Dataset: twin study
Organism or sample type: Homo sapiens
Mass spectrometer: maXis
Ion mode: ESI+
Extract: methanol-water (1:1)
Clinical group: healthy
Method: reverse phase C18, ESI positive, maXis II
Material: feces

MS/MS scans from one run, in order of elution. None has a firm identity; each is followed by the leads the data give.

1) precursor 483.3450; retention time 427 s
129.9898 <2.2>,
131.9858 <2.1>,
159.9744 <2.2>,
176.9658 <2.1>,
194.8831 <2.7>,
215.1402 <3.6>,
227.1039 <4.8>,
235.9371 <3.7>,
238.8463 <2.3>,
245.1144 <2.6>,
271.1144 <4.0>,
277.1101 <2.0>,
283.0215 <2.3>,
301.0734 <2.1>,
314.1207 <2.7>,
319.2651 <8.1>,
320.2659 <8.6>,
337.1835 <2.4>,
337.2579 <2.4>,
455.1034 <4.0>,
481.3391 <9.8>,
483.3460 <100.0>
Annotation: Ion formula probably C29H48NaO4+. This ion alone may not settle the call.

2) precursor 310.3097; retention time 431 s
83.0819 <3.0>,
85.0989 <5.0>,
93.0668 <2.3>,
97.0667 <2.7>,
97.1007 <6.5> = C7H13+,
109.0977 <3.7>,
111.1166 <8.2> = C8H15+,
135.1156 <3.0> = C10H15+,
142.1227 <4.5> = C8H16NO+,
163.1505 <4.0>,
181.1607 <3.2>,
184.1688 <3.3> = C11H22NO+,
212.2062 <3.1>,
219.2196 <3.0>,
240.2304 <3.5> = C15H30NO+,
254.2402 <2.6>,
268.2573 <4.6>,
271.2679 <5.0>,
275.2735 <19.9> = C20H35+,
293.2840 <27.6> = C20H37O+,
294.2870 <11.7>,
310.3091 <100.0> = C20H40NO+ (precursor)
Annotation: Probably FA 20:1 amide, C20H39NO, as [M+H]+. Estimated probability 0.75.

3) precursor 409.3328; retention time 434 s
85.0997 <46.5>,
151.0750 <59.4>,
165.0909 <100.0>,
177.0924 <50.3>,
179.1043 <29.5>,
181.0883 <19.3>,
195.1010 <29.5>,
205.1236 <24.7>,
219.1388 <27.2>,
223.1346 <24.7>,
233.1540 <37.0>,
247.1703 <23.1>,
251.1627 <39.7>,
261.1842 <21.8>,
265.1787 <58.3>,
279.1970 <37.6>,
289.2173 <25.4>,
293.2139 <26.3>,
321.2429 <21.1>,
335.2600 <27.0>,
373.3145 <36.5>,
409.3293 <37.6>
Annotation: Tentative formulas, best first: C25H45O4+ (score 0.58, explains 35%). The first would be C25H44O4 as [M+H]+. Under C25H45O4+: fragments: 321.2429 C20H33O3+, 265.1787 C16H25O3+, 251.1627 C15H23O3+, 195.1010 C11H15O3+, 165.0909 C10H13O2+, 151.0750 C9H11O2+. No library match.

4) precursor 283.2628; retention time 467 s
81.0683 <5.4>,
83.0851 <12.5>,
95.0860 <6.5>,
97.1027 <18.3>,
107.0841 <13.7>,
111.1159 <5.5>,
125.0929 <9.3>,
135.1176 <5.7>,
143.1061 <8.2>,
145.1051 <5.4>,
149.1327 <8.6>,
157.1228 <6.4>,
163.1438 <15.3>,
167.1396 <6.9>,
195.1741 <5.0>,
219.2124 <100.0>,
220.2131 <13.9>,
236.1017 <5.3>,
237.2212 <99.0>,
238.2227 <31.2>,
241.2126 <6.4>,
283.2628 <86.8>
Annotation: Ion formula C18H35O2+; adduct and structure open. This scan alone may not settle the call.

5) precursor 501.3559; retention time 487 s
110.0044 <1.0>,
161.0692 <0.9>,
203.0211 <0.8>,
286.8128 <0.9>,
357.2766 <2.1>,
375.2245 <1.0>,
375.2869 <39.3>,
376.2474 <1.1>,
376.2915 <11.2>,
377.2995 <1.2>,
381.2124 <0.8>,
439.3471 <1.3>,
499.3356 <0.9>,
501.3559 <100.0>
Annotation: Ion formula probably C29H50NaO5+. This ion alone may not settle the call. Estimated probability 0.64.

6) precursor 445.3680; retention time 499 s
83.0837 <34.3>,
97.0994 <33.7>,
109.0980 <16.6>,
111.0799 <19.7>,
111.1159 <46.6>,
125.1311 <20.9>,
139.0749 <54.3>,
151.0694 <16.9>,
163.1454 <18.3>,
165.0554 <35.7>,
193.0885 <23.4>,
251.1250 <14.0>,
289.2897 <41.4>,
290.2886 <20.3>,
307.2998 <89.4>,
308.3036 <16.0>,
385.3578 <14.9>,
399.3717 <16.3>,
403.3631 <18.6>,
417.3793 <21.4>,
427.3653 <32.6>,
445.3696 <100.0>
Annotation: Low-mass fragments fit 125.1311 C9H17+, 111.1159 C8H15+. Tentative formulas, best first: C29H49O3+ (score 0.44, explains 37%). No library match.

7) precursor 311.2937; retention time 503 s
83.0849 <20.4> = C6H11+,
85.1009 <7.1> = C6H13+,
97.1000 <14.7> = C7H13+,
107.0857 <12.8> = C8H11+,
109.0989 <10.2>,
111.1154 <23.8> = C8H15+,
135.1157 <27.5> = C10H15+,
163.1465 <12.8>,
167.1418 <7.5> = C11H19O+,
168.1515 <9.0>,
177.1629 <10.6>,
181.0823 <14.7>,
185.1505 <7.5>,
191.1882 <10.4>,
192.1805 <7.3>,
209.2101 <6.9>,
227.2269 <6.7>,
247.2427 <92.2> = C18H31+,
265.2498 <100.0>,
309.1253 <8.8>,
309.1479 <10.4>,
311.2927 <34.6> = C20H39O2+ (precursor)
Annotation: Ion formula C20H39O2+; adduct and structure open. Estimated probability 1.00.

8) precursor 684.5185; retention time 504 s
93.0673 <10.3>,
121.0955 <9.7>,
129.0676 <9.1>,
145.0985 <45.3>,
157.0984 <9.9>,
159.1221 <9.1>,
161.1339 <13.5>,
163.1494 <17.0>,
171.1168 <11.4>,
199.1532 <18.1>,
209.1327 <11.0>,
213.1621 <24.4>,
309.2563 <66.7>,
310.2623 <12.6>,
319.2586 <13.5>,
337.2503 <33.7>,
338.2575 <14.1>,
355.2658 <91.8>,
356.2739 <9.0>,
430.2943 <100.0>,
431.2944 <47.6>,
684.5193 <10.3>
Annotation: Low-mass fragments fit 171.1168 C13H15+. Formula: undetermined. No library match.

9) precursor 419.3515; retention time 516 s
111.0357 <1.3>,
125.0592 <9.0> = C7H9O2+,
141.0530 <2.5>,
153.0538 <56.7> = C8H9O3+,
154.0583 <6.2>,
155.0565 <2.0>,
264.8392 <1.4>,
321.2391 <1.2>,
419.3503 <100.0> = C27H47O3+ (precursor)
Annotation: Likely formula C27H46O3 ([M+H]+, ion C27H47O3+). This scan alone may not settle the call. Estimated probability 0.72.

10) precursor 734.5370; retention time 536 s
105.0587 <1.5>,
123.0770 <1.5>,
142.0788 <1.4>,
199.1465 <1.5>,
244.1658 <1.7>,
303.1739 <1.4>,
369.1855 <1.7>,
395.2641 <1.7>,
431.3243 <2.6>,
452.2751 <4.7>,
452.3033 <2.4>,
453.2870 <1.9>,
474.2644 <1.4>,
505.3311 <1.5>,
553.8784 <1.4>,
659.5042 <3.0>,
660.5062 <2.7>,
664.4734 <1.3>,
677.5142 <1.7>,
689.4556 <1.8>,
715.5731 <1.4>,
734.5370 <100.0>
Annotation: Neutral losses: C2H5NO2 to 659.5042. Formula: undetermined. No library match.

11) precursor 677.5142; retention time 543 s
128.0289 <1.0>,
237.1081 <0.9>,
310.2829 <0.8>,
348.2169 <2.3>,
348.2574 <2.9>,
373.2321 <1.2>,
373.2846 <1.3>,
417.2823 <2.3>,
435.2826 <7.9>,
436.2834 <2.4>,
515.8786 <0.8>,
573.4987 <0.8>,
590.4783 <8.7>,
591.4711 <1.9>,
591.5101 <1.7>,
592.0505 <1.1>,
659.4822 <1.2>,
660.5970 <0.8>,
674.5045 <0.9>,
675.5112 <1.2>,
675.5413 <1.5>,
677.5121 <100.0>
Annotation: Ion formula probably C44H69O5+. This ion alone may not settle the call.

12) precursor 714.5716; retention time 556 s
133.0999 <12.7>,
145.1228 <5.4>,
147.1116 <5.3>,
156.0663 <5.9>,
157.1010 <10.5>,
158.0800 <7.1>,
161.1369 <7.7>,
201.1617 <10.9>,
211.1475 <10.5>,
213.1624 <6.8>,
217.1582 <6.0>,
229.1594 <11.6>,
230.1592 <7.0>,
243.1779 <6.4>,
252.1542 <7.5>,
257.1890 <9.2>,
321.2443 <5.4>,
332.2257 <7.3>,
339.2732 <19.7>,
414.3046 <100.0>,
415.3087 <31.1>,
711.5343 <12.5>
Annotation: Low-mass fragments fit 157.1010 C12H13+, 147.1116 C6H15N2O2+, 145.1228 C8H17O2+, 133.0999 C10H13+. Formula: undetermined. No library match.

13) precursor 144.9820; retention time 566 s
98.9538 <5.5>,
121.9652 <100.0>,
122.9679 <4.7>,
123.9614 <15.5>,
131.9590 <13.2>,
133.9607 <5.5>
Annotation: Reads as inorganic or metal-containing ion. Estimated probability 0.80.

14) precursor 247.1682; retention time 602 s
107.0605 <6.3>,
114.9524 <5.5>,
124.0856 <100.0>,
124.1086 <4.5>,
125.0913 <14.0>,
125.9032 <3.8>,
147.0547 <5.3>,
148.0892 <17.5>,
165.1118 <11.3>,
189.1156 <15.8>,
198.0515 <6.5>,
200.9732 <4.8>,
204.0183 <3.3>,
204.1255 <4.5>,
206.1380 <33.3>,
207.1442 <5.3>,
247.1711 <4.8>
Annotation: Ion formula probably C16H23O2+. This scan alone may not settle the call. Some main peaks are unassigned, so the spectrum may be mixed.
